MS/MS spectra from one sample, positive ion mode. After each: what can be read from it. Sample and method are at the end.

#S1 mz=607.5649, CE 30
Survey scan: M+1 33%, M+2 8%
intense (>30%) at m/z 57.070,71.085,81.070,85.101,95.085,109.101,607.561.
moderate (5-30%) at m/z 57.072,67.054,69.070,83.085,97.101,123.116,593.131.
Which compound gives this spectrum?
Likely formula C39H76O5 ([M+H-H2O]+, ion C39H75O4+). Class: Glycerolipids. Estimated probability 0.87. tR 22.9 min.
Peak formulas, by exact mass: 57.070 C4H9+; 67.054 C5H7+; 69.070 C5H9+; 71.085 C5H11+; 81.070 C6H9+; 83.085 C6H11+; 85.101 C6H13+; 95.085 C7H11+; 97.101 C7H13+; 109.101 C8H13+; 123.116 C9H15+; 607.561 C39H75O4+ (precursor)

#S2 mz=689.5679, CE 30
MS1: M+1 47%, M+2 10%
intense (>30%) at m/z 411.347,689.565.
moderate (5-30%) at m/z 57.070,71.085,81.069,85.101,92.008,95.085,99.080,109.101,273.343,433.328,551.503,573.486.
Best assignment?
Likely formula C41H78O6 ([M+Na]+, ion C41H78NaO6+). Class: Glycerolipids. Estimated probability 0.94. tR 23.1 min.
Peak formulas, by exact mass: 57.070 C4H9+; 71.085 C5H11+; 81.069 C6H9+; 85.101 C6H13+; 95.085 C7H11+; 99.080 C6H11O+; 109.101 C8H13+; 411.347 C25H47O4+; 433.328 C25H46NaO4+; 551.503 C35H67O4+; 573.486 C35H66NaO4+; 689.565 C41H78NaO6+ (precursor)

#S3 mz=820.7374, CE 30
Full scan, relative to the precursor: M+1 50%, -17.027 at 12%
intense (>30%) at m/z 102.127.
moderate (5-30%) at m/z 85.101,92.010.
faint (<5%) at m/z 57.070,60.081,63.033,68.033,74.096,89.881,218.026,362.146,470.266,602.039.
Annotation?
Tentative composition C51H98NO6+. Estimated probability 0.53. tR 22.9 min.
Peak formulas, by exact mass: 85.101 C6H13+

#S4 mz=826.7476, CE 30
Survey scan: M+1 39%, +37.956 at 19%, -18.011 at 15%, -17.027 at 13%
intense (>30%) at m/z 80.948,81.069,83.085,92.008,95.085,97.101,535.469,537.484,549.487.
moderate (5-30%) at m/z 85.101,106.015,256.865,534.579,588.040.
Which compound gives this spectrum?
Tentative composition C50H100NO7+. This scan alone may not settle the call. tR 23.0 min.

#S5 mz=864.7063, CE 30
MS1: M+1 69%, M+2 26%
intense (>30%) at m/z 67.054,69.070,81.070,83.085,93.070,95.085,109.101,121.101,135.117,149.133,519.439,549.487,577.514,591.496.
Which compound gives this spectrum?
Tentative composition C55H94NO6+. tR 23.2 min.
Peak formulas, by exact mass: 67.054 C5H7+; 69.070 C5H9+; 81.070 C6H9+; 83.085 C6H11+; 93.070 C7H9+; 95.085 C7H11+; 109.101 C8H13+; 121.101 C9H13+; 135.117 C10H15+; 149.133 C11H17+; 519.439 C33H59O4+; 549.487 C35H65O4+; 591.496 C37H67O5+

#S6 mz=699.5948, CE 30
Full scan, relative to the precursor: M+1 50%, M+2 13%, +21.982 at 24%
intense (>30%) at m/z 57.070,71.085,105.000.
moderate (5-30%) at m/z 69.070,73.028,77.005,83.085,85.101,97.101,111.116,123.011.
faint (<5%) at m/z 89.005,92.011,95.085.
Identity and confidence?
Likely formula C42H82O5S ([M+H]+, ion C42H83O5S+). Estimated probability 0.71. tR 23.2 min.
Peak formulas, by exact mass: 57.070 C4H9+; 69.070 C5H9+; 71.085 C5H11+; 73.028 C3H5O2+; 77.005 C2H5OS+; 83.085 C6H11+; 85.101 C6H13+; 89.005 C3H5OS+; 95.085 C7H11+; 97.101 C7H13+; 105.000 C3H5O2S+; 111.116 C8H15+; 123.011 C3H7O3S+
Candidates for C42H82O5S [M+H]+, with the chance of each: octadecyl 3-(3-octadecoxy-3-oxopropyl)sulfinylpropanoate, CCCCCCCCCCCCCCCCCCOC(=O)CCS(=O)CCC(=O)OCCCCCCCCCCCCCCCCCC (26%); none of these (74%)

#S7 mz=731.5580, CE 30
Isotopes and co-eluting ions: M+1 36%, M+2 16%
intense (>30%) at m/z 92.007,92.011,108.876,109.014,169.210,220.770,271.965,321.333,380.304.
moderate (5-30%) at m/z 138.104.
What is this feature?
The ion is C43H80KO6+. This ion alone may not settle the call. Much of the strong signal is not assigned to this ion. tR 22.9 min.

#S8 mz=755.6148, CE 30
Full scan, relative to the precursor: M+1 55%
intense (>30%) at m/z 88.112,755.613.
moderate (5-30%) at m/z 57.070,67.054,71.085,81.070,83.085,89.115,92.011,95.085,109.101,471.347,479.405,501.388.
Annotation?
The ion is C46H84NaO6+. tR 23.1 min.

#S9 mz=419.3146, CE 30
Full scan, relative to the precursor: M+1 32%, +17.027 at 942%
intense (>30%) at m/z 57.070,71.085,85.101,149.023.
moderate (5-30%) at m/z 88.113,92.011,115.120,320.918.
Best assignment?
Likely formula C26H42O4 ([M+H]+, ion C26H43O4+). Class: Benzene and substituted derivatives. Estimated probability 0.97. tR 23.1 min.
Peak formulas, by exact mass: 57.070 C4H9+; 71.085 C5H11+; 85.101 C6H13+; 149.023 C8H5O3+
Candidates for C26H42O4 [M+H]+, with the chance of each: Diisononyl phthalate, CC(C)CCCCCCOC(=O)c1ccccc1C(=O)OCCCCCCC(C)C (30%); Bis(3,5,5-trimethylhexyl) phthalate, CC(CCOC(=O)c1ccccc1C(=O)OCCC(C)CC(C)(C)C)CC(C)(C)C (5%); bis(2,4-dimethylheptyl) benzene-1,2-dicarboxylate, CCCC(C)CC(C)COC(=O)c1ccccc1C(=O)OCC(C)CC(C)CCC (3%); none of these (62%)

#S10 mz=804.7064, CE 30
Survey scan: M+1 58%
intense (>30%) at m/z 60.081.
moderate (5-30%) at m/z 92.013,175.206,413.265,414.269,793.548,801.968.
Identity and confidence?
Tentative composition C50H94NO6+. This scan alone may not settle the call. Estimated probability 0.79. tR 23.0 min.

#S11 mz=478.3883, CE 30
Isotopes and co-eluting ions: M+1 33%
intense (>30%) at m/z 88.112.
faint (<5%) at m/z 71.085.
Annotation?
Tentative composition C29H52NO4+. Estimated probability 0.81. tR 23.1 min.
Peak formulas, by exact mass: 88.112 C5H14N+

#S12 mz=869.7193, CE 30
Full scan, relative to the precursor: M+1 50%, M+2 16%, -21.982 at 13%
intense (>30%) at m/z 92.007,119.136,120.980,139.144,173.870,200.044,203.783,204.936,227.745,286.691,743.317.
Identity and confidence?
The ion is C53H98NaO7+. This ion alone may not settle the call. Much of the strong signal is not assigned to this ion. tR 22.9 min.

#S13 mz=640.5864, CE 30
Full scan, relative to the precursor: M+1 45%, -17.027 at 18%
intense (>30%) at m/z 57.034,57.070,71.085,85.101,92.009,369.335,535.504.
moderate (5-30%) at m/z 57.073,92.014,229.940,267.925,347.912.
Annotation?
Tentative composition C39H78NO5+. Class: Glycerolipids. Estimated probability 0.80. tR 22.9 min.
Peak formulas, by exact mass: 57.034 C3H5O+; 57.070 C4H9+; 71.085 C5H11+; 85.101 C6H13+; 369.335 C23H45O3+

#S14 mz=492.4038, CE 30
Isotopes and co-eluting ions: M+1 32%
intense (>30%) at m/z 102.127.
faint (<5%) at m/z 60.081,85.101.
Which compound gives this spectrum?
Tentative composition C30H54NO4+. Estimated probability 0.81. tR 23.0 min.

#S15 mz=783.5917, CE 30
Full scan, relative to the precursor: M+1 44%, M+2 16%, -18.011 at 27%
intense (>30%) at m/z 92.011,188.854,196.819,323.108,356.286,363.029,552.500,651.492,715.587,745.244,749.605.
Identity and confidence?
Tentative composition C47H84KO6+. This ion alone may not settle the call. tR 22.9 min.

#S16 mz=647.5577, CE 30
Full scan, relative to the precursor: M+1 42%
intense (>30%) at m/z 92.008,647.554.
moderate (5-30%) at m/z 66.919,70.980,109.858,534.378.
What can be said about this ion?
The ion is C39H76NaO5+. This ion alone may not settle the call. tR 22.9 min.

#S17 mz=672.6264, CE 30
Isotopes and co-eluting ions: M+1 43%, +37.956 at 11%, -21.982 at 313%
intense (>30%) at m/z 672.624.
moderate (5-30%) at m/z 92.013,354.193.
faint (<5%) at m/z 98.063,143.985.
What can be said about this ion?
The ion is C42H83NNaO3+. This ion alone may not settle the call. tR 23.1 min.

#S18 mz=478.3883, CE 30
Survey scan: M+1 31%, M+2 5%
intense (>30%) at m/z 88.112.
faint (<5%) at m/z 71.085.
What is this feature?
Tentative composition C29H52NO4+. Estimated probability 0.81. tR 23.2 min.
Peak formulas, by exact mass: 88.112 C5H14N+

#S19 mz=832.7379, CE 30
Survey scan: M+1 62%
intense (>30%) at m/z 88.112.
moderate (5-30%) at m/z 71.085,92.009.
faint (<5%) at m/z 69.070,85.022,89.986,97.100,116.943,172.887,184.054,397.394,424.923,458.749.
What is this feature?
Tentative composition C52H98NO6+. This scan alone may not settle the call. Estimated probability 0.84. tR 23.0 min.
Peak formulas, by exact mass: 71.085 C5H11+; 88.112 C5H14N+

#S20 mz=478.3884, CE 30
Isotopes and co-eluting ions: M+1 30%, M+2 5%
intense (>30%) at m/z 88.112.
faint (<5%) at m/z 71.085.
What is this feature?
Tentative composition C29H52NO4+. Estimated probability 0.81. tR 22.9 min.
Peak formulas, by exact mass: 88.112 C5H14N+

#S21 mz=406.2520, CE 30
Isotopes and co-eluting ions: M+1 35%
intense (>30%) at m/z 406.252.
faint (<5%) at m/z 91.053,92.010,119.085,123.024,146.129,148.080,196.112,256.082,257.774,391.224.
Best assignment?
The ion is C30H32N+. This scan alone may not settle the call. tR 23.1 min.

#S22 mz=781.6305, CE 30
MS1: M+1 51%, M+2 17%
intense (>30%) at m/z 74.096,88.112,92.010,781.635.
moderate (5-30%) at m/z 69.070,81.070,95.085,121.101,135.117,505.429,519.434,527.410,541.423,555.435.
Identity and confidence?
Small ions: 135.117 C10H15+, 121.101 C9H13+, 95.085 C7H11+, 88.112 C5H14N+, 81.070 C6H9+, 74.096 C4H12N+, 69.070 C5H9+. tR 23.2 min.

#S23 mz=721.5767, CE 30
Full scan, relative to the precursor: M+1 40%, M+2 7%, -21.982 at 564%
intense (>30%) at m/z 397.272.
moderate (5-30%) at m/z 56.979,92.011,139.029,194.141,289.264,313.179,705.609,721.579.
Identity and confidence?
Tentative composition C42H82NaO5S+. This ion alone may not settle the call. tR 23.1 min.

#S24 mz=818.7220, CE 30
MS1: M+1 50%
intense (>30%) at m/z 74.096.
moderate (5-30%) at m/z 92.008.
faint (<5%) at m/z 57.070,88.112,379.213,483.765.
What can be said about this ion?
Tentative composition C51H96NO6+. Estimated probability 0.53. tR 23.0 min.
Peak formulas, by exact mass: 57.070 C4H9+; 74.096 C4H12N+

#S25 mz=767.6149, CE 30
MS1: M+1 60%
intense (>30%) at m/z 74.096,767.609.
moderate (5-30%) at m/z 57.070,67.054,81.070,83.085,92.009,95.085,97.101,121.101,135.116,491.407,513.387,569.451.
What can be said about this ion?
Small ions: 135.116 C10H15+, 121.101 C9H13+, 97.101 C7H13+, 95.085 C7H11+, 83.085 C6H11+, 81.070 C6H9+, 74.096 C4H12N+, 67.054 C5H7+, 57.070 C4H9+. tR 23.0 min.

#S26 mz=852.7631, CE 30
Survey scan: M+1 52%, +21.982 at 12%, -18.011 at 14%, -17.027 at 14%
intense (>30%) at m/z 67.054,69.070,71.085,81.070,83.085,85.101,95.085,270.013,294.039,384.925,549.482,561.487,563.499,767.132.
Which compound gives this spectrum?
Tentative composition C52H102NO7+. This scan alone may not settle the call. tR 22.9 min.

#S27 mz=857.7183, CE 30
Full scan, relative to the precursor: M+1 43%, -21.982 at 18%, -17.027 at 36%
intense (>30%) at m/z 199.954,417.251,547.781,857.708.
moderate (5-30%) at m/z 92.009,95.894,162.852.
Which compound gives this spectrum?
Tentative composition C52H98NaO7+. This ion alone may not settle the call. tR 22.9 min.

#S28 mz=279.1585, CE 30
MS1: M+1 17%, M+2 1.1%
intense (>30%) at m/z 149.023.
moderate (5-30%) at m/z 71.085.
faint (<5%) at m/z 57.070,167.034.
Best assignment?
Tentatively MEHP, CCCCC(CC)COC(=O)c1ccccc1C(=O)O (C16H22O4, [M+H]+). Class: Benzene and substituted derivatives. Estimated probability 0.66. tR 23.0 min.
Peak formulas, by exact mass: 57.070 C4H9+; 71.085 C5H11+; 149.023 C8H5O3+
Candidates for C16H22O4 [M+H]+, with the chance of each: MEHP, CCCCC(CC)COC(=O)c1ccccc1C(=O)O (66%); Octyl hydrogen phthalate, CCCCCCCCOC(=O)c1ccccc1C(=O)O (4%); none of these (30%)

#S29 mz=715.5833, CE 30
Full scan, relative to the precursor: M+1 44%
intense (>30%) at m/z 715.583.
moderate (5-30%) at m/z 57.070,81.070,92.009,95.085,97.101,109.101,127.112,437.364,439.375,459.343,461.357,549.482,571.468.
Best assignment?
Tentative composition C43H80NaO6+. tR 23.0 min.
Peak formulas, by exact mass: 57.070 C4H9+; 81.070 C6H9+; 95.085 C7H11+; 97.101 C7H13+; 109.101 C8H13+; 127.112 C8H15O+; 439.375 C25H52NaO4+; 459.343 C27H48NaO4+; 549.482 C33H66NaO4+; 571.468 C35H64NaO4+; 715.583 C43H80NaO6+ (precursor)

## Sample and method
Organism: Mus musculus
Acquired on: Thermo Q Exactive Orbitrap
Run details: material: differentiated adipocytes (cultured cells); genotype: wild type; time: 96 h; strain: 3T3-L1; treatment: even-chain fatty acid mix (FA 16:0, FA 16:1(9Z)); dose: 100 uM
Dataset: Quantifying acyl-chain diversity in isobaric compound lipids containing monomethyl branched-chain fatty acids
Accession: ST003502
